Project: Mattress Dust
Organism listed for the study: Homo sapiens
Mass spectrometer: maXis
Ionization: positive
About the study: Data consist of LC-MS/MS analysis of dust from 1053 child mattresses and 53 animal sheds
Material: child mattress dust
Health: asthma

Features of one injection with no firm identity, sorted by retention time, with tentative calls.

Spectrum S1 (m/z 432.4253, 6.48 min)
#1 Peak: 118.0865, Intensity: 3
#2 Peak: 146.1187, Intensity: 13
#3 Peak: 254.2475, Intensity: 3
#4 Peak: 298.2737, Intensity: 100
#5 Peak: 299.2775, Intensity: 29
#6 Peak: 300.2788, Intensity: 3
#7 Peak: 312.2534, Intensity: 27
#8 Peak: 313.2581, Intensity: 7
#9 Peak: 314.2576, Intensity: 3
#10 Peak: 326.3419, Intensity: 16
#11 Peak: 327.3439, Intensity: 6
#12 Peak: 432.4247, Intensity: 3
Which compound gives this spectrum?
Best ion formula, uncertain: C25H55N2O3+. The selected precursor is its M+1 isotope peak.

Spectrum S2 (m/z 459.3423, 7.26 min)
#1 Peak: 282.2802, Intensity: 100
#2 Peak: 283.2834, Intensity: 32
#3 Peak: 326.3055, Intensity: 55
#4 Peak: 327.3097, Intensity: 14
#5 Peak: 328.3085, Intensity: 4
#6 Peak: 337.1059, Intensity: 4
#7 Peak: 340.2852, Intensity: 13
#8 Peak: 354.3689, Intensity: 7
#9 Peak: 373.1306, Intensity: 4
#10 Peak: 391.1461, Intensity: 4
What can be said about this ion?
C24H47N2O6+; most likely C24H46N2O6 as [M+H]+. No structure assigned. This scan alone may not settle the call.
Structure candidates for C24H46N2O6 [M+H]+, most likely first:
  CCCCCCCCCCCCCCCC(=O)N(CCO)CCN(CC(=O)O)CC(=O)O, p=39%
  something else, p=61%
Peak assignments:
  340.2852 C20H38NO3+
  326.3055 C20H40NO2+
  282.2802 C18H36NO+

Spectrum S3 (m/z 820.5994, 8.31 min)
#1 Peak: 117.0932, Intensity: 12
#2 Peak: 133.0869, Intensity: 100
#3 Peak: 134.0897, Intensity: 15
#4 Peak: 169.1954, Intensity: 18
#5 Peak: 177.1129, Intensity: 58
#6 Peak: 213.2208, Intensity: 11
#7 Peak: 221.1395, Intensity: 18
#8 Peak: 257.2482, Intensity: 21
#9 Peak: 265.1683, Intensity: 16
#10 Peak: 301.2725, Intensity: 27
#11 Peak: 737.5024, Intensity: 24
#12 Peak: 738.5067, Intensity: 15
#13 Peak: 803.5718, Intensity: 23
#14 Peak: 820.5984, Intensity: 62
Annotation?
C40H86NO15+; most likely C40H82O15 as [M+NH4]+. No structure assigned.
Structure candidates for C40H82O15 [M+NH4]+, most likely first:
  CCCCCCCCCCCCOCCOCCOCCOCCOCCOCCOCCOCCOCCOCCOCCOCCOCCOCCO, p=43%
  CCCCCCOCCOCCOCCOCCOCCOCCOCCOCCOCCOCCOCCOCCOCCOCCOCCCCCC, p=9%
  something else, p=48%
Peak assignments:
  820.5984 C40H86NO15+ precursor
  803.5718 C40H83O15+ loss of NH3
  301.2725 C18H37O3+
  257.2482 C16H33O2+
  221.1395 C10H21O5+
  213.2208 C14H29O+
  169.1954 C12H25+

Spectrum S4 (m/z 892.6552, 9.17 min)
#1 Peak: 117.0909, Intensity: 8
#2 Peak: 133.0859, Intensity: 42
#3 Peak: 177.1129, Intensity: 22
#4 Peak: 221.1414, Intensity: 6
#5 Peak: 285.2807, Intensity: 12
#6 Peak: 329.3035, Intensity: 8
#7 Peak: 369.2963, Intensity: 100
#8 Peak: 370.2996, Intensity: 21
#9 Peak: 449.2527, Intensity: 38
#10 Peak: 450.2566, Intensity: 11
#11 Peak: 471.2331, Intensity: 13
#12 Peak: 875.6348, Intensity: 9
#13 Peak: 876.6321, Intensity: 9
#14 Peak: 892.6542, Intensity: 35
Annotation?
C44H94NO16+; most likely C44H90O16 as [M+NH4]+. No structure assigned. This scan alone may not settle the call.
Structure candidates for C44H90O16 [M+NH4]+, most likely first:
  CCCCCCCCCCCCCCOCCOCCOCCOCCOCCOCCOCCOCCOCCOCCOCCOCCOCCOCCOCCO, p=10%
  something else, p=90%
Peak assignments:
  892.6542 C44H94NO16+ precursor
  876.6321 C43H90NO16+ loss of CH4
  875.6348 C44H91O16+ loss of NH3
  449.2527 C25H37O7+
  369.2963 C22H41O4+
  329.3035 C20H41O3+
  285.2807 C18H37O2+
  117.0909 C6H13O2+

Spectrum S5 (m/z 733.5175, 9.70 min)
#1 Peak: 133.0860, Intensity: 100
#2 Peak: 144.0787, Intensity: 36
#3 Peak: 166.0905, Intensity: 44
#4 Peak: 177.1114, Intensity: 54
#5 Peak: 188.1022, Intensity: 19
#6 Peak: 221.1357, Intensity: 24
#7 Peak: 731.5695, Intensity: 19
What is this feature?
Candidate ion formulas, none certain: C43H74O7P+ (score 0.11, explains 90%).
